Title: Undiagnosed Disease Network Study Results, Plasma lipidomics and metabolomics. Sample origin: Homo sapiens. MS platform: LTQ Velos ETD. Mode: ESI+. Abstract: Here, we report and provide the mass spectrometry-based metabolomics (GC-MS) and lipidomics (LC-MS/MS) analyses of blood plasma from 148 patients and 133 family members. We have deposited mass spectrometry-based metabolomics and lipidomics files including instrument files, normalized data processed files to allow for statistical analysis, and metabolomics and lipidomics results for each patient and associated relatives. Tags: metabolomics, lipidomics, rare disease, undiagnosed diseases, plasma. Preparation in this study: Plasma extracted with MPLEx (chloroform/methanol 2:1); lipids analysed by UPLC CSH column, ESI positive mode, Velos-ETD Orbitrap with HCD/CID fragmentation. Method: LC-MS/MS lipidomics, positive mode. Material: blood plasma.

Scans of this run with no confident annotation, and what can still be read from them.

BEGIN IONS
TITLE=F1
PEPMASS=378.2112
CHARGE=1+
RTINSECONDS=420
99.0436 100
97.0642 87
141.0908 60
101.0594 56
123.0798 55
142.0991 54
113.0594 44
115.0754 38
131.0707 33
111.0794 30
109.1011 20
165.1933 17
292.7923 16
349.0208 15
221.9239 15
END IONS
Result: Ranked ion formulas (unconfirmed): C17H32NO8+ 0.73. If right, neutral C17H28O8, [M+NH4]+. Assuming C17H32NO8+: fragments: 141.0908 C8H13O2+, 131.0707 C6H11O3+, 123.0798 C8H11O+, 115.0754 C6H11O2+, 113.0594 C6H9O2+, 111.0794 C7H11O+, 109.1011 C8H13+, 101.0594 C5H9O2+, 99.0436 C5H7O2+, 97.0642 C6H9O+.

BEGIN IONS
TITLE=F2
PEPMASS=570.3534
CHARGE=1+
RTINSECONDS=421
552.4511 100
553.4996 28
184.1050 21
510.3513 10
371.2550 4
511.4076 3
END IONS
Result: Ion formula C30H53NO7P+; adduct and structure open. This scan alone may not settle the call. Some main peaks are unassigned, so the spectrum may be mixed.

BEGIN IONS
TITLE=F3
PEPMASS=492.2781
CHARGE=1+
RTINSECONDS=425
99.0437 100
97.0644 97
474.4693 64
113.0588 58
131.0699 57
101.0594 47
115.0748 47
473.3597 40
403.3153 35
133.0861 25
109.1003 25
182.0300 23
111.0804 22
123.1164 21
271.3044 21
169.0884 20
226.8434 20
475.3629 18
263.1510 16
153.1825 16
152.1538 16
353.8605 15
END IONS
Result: Ion formula C23H42NO10+; adduct and structure open. This scan alone may not settle the call. Confidence 0.91.
Peaks:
97.0644: C6H9O+
99.0437: C5H7O2+
101.0594: C5H9O2+
109.1003: C8H13+
111.0804: C7H11O+
113.0588: C6H9O2+
115.0748: C6H11O2+
123.1164: C9H15+
131.0699: C6H11O3+
133.0861: C6H13O3+
169.0884: C12H11N+•
182.0300: C4H8NO7+
263.1510: C15H21NO3+•

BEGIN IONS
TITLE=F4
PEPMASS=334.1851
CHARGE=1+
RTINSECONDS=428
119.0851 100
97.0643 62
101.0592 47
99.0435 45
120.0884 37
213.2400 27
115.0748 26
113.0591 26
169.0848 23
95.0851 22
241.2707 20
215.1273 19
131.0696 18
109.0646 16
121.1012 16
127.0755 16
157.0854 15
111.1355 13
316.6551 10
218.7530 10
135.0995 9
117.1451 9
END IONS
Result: C15H28NO7+; most likely C15H24O7 as [M+NH4]+. No structure assigned. This scan alone may not settle the call. Confidence 0.73.
Peaks:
95.0851: C7H11+
97.0643: C6H9O+
99.0435: C5H7O2+
101.0592: C5H9O2+
109.0646: C7H9O+
113.0591: C6H9O2+
115.0748: C6H11O2+
119.0851: C9H11+
121.1012: C9H13+
127.0755: C7H11O2+
131.0696: C6H11O3+
157.0854: C8H13O3+
169.0848: C9H13O3+
215.1273: C11H19O4+

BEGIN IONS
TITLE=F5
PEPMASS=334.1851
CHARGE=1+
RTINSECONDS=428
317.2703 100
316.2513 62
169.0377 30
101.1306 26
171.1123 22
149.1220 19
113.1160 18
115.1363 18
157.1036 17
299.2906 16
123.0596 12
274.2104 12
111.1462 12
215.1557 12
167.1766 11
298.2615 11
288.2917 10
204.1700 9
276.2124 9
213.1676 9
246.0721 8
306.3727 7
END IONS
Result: Best ion formula, uncertain: C15H28NO7+. This scan alone may not settle the call.

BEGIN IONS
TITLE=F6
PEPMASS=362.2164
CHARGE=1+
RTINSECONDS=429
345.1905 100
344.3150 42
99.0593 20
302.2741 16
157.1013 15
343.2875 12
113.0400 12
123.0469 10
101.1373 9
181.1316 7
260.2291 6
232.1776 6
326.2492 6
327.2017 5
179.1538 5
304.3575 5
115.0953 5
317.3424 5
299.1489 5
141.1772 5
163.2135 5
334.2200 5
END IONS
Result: C17H32NO7+; most likely C17H28O7 as [M+NH4]+. No structure assigned. This scan alone may not settle the call. Confidence 0.75.
Peaks:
157.1013: C12H13+
299.1489: C15H23O6+
345.1905: C17H29O7+

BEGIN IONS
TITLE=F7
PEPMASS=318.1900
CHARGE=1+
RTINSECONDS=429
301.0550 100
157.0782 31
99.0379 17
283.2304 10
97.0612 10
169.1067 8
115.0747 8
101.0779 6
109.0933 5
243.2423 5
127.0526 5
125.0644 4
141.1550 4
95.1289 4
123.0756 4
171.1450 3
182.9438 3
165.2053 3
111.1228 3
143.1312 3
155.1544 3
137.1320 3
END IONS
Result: Ion formula C15H28NO6+; adduct and structure open. This scan alone may not settle the call. Some main peaks are unassigned, so the spectrum may be mixed.

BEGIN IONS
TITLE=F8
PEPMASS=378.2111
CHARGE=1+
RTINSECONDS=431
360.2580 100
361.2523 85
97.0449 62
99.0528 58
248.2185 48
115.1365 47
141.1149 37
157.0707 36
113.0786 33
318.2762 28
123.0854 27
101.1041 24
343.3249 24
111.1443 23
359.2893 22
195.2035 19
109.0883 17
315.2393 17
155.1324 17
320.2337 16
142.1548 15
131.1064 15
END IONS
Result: Small ions: 131.1064 C7H15O2+.
